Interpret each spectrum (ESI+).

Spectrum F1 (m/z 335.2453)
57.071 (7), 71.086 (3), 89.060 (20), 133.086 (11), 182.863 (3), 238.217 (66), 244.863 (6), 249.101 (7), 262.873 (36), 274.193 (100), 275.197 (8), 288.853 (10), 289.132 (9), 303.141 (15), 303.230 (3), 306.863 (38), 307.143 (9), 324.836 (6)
Fragments with one fitting formula: 133.086 C6H13O3+, 89.060 C4H9O2+. Commonly read as 89.060 (polyethylene glycol unit), though other structures fit. RT 961 s.

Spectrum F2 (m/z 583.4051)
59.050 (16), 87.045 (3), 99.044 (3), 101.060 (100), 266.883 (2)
Ranked ion formulas (unconfirmed): C29H59O11+ 0.63. If right, neutral C29H58O11, [M+H]+. Under C29H59O11+: peaks explained: 101.060 C5H9O2+, 59.050 C3H7O+. RT 972 s.

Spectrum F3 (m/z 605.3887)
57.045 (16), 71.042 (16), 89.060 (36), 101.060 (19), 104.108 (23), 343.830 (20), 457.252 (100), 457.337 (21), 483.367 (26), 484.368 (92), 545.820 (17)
Fragments with one fitting formula: 104.108 C5H14NO+, 101.060 C5H9O2+, 89.060 C4H9O2+. Commonly read as 104.108 (choline), 89.060 (polyethylene glycol unit), though other structures fit. RT 1304 s.

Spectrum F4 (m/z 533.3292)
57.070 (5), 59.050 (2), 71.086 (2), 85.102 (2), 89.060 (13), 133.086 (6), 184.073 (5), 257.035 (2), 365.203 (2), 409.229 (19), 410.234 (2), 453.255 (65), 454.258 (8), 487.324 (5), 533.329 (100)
Fragments with one fitting formula: 89.060 C4H9O2+, 57.070 C4H9+. Commonly read as 89.060 (polyethylene glycol unit), though other structures fit. RT 1300 s.

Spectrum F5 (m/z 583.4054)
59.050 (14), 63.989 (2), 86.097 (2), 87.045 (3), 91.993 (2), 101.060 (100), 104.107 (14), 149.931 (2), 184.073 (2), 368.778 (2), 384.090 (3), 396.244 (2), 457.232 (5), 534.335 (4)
Fragments with one fitting formula: 104.107 C5H14NO+, 101.060 C5H9O2+, 59.050 C3H7O+. RT 1092 s.

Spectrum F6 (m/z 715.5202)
57.034 (8, C3H5O+), 59.050 (100, C3H7O+), 87.044 (2), 101.060 (33, C5H9O2+), 115.076 (3), 117.091 (22, C6H13O2+), 181.169 (2), 435.678 (2), 565.545 (2), 633.797 (2), 655.261 (2)
[M+H]+ of C36H74O13, probably PPG (12), CC(O)COC(C)COC(C)COC(C)COC(C)COC(C)COC(C)COC(C)COC(C)COC(C)COC(C)COC(C)CO. Confidence 0.90. RT 917 s.
Candidates for C36H74O13 [M+H]+, with the chance of each: 0.90 PPG (12), CC(O)COC(C)COC(C)COC(C)COC(C)COC(C)COC(C)COC(C)COC(C)COC(C)COC(C)COC(C)CO; 0.10 something else

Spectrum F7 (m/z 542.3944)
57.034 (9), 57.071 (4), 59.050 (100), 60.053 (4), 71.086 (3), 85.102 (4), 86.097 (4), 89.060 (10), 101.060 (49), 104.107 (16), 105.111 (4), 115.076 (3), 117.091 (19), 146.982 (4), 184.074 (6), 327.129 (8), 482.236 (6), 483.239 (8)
Fragments with one fitting formula: 117.091 C6H13O2+, 104.107 C5H14NO+, 101.060 C5H9O2+, 89.060 C4H9O2+. Commonly read as 104.107 (choline), though other structures fit. RT 1096 s.

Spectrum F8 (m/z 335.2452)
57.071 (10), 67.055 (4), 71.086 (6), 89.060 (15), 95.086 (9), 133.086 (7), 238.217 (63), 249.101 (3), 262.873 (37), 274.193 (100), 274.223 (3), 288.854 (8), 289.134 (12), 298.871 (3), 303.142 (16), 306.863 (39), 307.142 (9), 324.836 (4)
Fragments with one fitting formula: 133.086 C6H13O3+, 95.086 C7H11+, 89.060 C4H9O2+, 71.086 C5H11+. RT 1083 s.

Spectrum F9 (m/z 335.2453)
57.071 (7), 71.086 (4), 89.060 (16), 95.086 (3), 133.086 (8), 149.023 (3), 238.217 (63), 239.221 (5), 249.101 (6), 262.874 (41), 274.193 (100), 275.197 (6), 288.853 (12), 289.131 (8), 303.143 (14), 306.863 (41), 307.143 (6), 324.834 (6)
Fragments with one fitting formula: 133.086 C6H13O3+, 89.060 C4H9O2+. Commonly read as 89.060 (polyethylene glycol unit), though other structures fit. RT 1060 s.

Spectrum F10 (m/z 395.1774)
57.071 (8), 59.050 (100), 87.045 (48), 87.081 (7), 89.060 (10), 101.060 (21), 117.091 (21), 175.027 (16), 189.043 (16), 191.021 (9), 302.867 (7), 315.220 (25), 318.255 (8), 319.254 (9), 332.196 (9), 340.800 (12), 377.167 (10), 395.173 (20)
Losses from the precursor: H2O to 377.167. Fragments with one fitting formula: 117.091 C6H13O2+, 101.060 C5H9O2+, 89.060 C4H9O2+, 87.081 C5H11O+, 87.045 C4H7O2+. RT 1068 s.

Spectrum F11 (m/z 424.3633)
57.034 (8, C3H5O+), 57.071 (10, C4H9+), 59.050 (100, C3H7O+), 71.086 (10, C5H11+), 83.086 (2), 85.102 (6, C6H13+), 89.060 (35), 101.060 (6, C5H9O2+), 115.076 (3), 117.091 (23, C6H13O2+), 133.086 (17), 175.133 (2), 177.112 (2), 239.150 (3), 266.248 (4), 331.194 (2), 365.193 (2)
Ion formula probably C22H50NO6+. This ion alone may not settle the call. Confidence 0.81. RT 1298 s.

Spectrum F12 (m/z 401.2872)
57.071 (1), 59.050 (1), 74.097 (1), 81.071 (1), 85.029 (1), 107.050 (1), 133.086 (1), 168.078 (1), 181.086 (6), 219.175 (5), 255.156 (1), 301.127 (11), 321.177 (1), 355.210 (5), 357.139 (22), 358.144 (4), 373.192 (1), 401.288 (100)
Fragments with one fitting formula: 168.078 C7H10N3O2+, 133.086 C6H13O3+, 85.029 C4H5O2+, 74.097 C4H12N+. RT 943 s.

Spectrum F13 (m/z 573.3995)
57.071 (19, C4H9+), 58.919 (3), 59.050 (47, C3H7O+), 71.086 (42, C5H11+), 83.903 (3), 85.102 (17, C6H13+), 87.044 (16, C4H7O2+), 89.060 (100), 107.047 (3), 121.065 (22, C8H9O+), 131.071 (6, C6H11O3+), 133.086 (43), 147.081 (5, C10H11O+), 165.091 (5, C10H13O2+), 228.096 (4), 247.206 (26, C17H27O+), 291.231 (15), 461.888 (3)
Tentatively CCCCCCCCCc1ccc(OCCOCCOCCOCCOCCOCCOCCOCCO)cc1 or a related isomer (C31H56O9, [M+H]+). Confidence 0.53. RT 1220 s.
Candidates for C31H56O9 [M+H]+, with the chance of each: 0.36 CCCCCCCCCc1ccc(OCCOCCOCCOCCOCCOCCOCCOCCO)cc1; 0.04 CCCCCCC(C)(C)c1ccc(OCCOCCOCCOCCOCCOCCOCCOCCO)cc1; 0.03 CCCCC(CCCC)c1ccc(OCCOCCOCCOCCOCCOCCOCCOCCO)cc1; 0.57 something else

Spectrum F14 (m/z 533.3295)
57.999 (1), 59.050 (1, C3H7O+), 86.097 (2, C5H12N+), 89.060 (1, C4H9O2+), 104.107 (15, C5H14NO+), 114.917 (1), 123.080 (1, C8H11O+), 174.179 (1), 184.073 (1, C7H10N3O3+), 236.796 (1), 239.095 (1), 435.668 (1), 453.255 (1), 487.323 (7), 533.328 (100, precursor)
Ion formula probably C23H45N6O8+. This spectrum alone may not be enough to confirm it. Confidence 0.64. RT 1096 s.

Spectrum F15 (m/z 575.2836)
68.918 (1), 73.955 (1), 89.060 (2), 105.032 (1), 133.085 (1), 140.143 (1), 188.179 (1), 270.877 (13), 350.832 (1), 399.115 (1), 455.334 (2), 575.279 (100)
Fragments with one fitting formula: 140.143 C9H18N+, 89.060 C4H9O2+. RT 884 s.

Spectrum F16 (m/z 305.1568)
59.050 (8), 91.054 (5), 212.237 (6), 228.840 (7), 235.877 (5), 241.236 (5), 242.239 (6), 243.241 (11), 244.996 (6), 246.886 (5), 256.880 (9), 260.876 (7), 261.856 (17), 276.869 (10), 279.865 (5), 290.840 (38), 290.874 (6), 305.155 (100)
Fragments with one fitting formula: 91.054 C7H7+. RT 1128 s.

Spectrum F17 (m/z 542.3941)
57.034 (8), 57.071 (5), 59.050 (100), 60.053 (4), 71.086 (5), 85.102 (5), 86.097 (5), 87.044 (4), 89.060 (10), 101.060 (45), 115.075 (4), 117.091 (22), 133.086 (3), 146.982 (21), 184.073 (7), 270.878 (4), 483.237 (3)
Fragments with one fitting formula: 117.091 C6H13O2+, 101.060 C5H9O2+, 89.060 C4H9O2+. RT 1022 s.

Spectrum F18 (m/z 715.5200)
57.034 (12, C3H5O+), 59.050 (100, C3H7O+), 87.045 (4), 99.081 (4, C6H11O+), 101.060 (34, C5H9O2+), 115.076 (4), 117.091 (16, C6H13O2+), 185.913 (4), 287.979 (3)
[M+H]+ of C36H74O13, probably PPG (12), CC(O)COC(C)COC(C)COC(C)COC(C)COC(C)COC(C)COC(C)COC(C)COC(C)COC(C)COC(C)CO. Confidence 0.90. RT 964 s.
Candidates for C36H74O13 [M+H]+, with the chance of each: 0.90 PPG (12), CC(O)COC(C)COC(C)COC(C)COC(C)COC(C)COC(C)COC(C)COC(C)COC(C)COC(C)COC(C)CO; 0.10 something else

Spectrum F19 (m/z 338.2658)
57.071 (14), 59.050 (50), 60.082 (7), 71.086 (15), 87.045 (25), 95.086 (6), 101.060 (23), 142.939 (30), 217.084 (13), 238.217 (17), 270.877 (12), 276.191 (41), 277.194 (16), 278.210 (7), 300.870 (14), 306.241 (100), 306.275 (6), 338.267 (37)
Losses from the precursor: CH4O to 306.241. Fragments with one fitting formula: 101.060 C5H9O2+, 95.086 C7H11+, 87.045 C4H7O2+, 71.086 C5H11+. RT 1090 s.

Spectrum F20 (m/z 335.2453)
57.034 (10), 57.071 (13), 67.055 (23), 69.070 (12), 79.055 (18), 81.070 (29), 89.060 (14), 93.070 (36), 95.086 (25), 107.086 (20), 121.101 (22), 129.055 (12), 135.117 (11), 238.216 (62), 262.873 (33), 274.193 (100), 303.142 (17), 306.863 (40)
Fragments with one fitting formula: 135.117 C10H15+, 129.055 C6H9O3+, 121.101 C9H13+, 107.086 C8H11+, 95.086 C7H11+, 93.070 C7H9+, 89.060 C4H9O2+, 81.070 C6H9+, 79.055 C6H7+, 69.070 C5H9+, 67.055 C5H7+. RT 1176 s.

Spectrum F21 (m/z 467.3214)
59.050 (17, C3H7O+), 71.086 (4), 87.045 (4), 89.060 (7, C4H9O2+), 101.060 (100, C5H9O2+), 104.108 (5), 341.183 (2)
Ion formula probably C23H47O9+. Confidence 0.52. RT 1105 s.
Candidates for C23H46O9 [M+H]+, with the chance of each: 0.11 CC(=O)OC(C)COC(C)COC(C)COC(C)COC(C)COC(C)COC(C)CO (in silico); 0.89 something else

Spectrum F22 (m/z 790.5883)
57.034 (9, C3H5O+), 59.050 (100, C3H7O+), 101.060 (2), 115.076 (4, C6H11O2+), 117.091 (23, C6H13O2+), 175.133 (3), 295.745 (2), 574.455 (2), 585.987 (3), 693.476 (4), 756.688 (2)
[M+NH4]+ of C39H80O14, probably CC(O)COC(C)COC(C)COC(C)COC(C)COC(C)COC(C)COC(C)COC(C)COC(C)COC(C)COC(C)COC(C)CO. Confidence 0.75. RT 991 s.
Candidates for C39H80O14 [M+NH4]+, with the chance of each: 0.75 CC(O)COC(C)COC(C)COC(C)COC(C)COC(C)COC(C)COC(C)COC(C)COC(C)COC(C)COC(C)COC(C)CO; 0.25 something else

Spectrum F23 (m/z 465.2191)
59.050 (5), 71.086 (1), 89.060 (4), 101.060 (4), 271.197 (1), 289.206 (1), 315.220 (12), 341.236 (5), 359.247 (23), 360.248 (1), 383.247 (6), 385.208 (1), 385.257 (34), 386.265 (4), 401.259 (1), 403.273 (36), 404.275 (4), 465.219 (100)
Fragments with one fitting formula: 101.060 C5H9O2+, 89.060 C4H9O2+. RT 1213 s.

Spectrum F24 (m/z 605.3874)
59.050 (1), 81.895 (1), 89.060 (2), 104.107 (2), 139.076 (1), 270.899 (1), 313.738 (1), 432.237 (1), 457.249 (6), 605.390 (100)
Fragments with one fitting formula: 139.076 C8H11O2+, 104.107 C5H14NO+, 89.060 C4H9O2+, 59.050 C3H7O+. Commonly read as 104.107 (choline), 89.060 (polyethylene glycol unit), though other structures fit. RT 1283 s.

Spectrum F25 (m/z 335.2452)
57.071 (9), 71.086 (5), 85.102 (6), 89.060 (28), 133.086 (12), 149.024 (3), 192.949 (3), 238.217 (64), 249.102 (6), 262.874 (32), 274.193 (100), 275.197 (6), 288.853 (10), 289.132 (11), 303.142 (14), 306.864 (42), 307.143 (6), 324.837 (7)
Fragments with one fitting formula: 133.086 C6H13O3+, 89.060 C4H9O2+, 85.102 C6H13+, 71.086 C5H11+. Commonly read as 89.060 (polyethylene glycol unit), though other structures fit. RT 889 s.

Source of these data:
Organism: Bathymodiolus gladius
Acquired on: Q Exactive
Study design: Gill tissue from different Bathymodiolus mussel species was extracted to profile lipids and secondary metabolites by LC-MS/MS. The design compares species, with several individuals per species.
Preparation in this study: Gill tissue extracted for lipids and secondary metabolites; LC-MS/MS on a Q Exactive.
Run details: material: gill tissue
Title: Bathymodiolus comp
Tags: metabolomics
Accession: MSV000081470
